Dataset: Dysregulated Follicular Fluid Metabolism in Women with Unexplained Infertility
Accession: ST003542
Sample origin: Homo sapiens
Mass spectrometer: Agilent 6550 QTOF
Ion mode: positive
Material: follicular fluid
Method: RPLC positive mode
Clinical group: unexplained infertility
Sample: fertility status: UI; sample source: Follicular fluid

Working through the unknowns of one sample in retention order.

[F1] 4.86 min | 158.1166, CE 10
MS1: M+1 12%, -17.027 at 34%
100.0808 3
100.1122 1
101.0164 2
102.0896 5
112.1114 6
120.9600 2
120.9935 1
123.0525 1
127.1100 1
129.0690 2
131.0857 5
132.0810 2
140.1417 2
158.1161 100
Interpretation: Neutral losses: CH2O2 to 112.1114. Composition C8H16NO2+; not identified further.

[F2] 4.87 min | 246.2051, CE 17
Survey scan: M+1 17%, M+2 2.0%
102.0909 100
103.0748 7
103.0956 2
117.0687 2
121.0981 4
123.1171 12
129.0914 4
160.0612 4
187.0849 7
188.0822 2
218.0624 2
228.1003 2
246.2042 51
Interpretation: Likely formula C13H27NO3 ([M+H]+, ion C13H28NO3+). This scan alone may not settle the call.
Possible structures (probability): CC1(C)CC(O)CC(C)(C)N1CCOCCO as [M+H]+ (in silico): 0.14; CC1(C)CC(O)CC(C)(C)N1C(C)(O)CCO as [M+H]+: 0.04; CC(C)(O)CON1C(C)(C)CC(O)CC1(C)C as [M+H]+: 0.04; CC1(C)CC(O)CC(C)(C)[N+]1(CCO)CCO as [M]+: 0.03; none of these: 0.75

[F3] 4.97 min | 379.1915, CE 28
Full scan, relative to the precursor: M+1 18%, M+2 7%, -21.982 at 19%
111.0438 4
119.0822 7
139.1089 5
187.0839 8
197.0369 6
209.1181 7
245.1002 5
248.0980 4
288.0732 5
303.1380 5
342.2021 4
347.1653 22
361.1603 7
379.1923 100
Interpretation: Neutral losses: CH4O to 347.1653. Fragments with one fitting formula: 111.0438 C6H7O2+. No confident formula. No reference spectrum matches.

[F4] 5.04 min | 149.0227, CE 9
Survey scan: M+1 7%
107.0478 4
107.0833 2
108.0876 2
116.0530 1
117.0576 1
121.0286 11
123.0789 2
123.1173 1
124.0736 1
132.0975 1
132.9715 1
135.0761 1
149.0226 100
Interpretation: Neutral losses: CO to 121.0286. Best ion formula, uncertain: C8H5O3+.

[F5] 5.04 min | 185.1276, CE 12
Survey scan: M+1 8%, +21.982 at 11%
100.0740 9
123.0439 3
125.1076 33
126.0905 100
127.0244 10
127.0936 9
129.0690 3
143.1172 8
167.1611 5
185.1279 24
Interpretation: Neutral losses: C2H4O2 to 125.1076. Composition C9H17N2O2+; not identified further. This scan alone may not settle the call.
Possible structures for C9H16N2O2 [M+H]+ (probability): N-[3-(2-oxopyrrolidin-1-yl)propyl]acetamide, CC(=O)NCCCN1CCCC1=O: 0.41; none of these: 0.59

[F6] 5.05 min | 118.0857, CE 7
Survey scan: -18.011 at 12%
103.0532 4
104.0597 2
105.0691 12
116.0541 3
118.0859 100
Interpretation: Best ion formula, uncertain: C5H12NO2+. May be an in-source fragment.

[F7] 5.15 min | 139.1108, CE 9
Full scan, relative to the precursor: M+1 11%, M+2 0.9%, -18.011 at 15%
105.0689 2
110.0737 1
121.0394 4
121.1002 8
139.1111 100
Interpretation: Neutral losses: H2O to 121.1002. Likely formula C9H14O ([M+H]+, ion C9H15O+).
Possible structures for C9H14O [M+H]+ (probability): Isophorone, CC1=CC(=O)CC(C)(C)C1: 0.16; CC(=O)C1CC=C(C)CC1: 0.05; none of these: 0.79

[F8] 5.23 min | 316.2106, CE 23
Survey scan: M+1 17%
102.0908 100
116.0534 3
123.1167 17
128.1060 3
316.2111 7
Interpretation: Likely formula C16H29NO5 ([M+H]+, ion C16H30NO5+).
Possible structures for C16H29NO5 [M+H]+ (probability): COC(=O)CCC(=O)OCCN1C(C)(C)CC(O)CC1(C)C: 0.08; CC1(C)CC(OC(=O)CCCC(=O)O)CC(C)(C)N1CCO (in silico): 0.03; COC(=O)CCC(=O)OC1CC(C)(C)N(CCO)C(C)(C)C1 (in silico): 0.03; none of these: 0.86
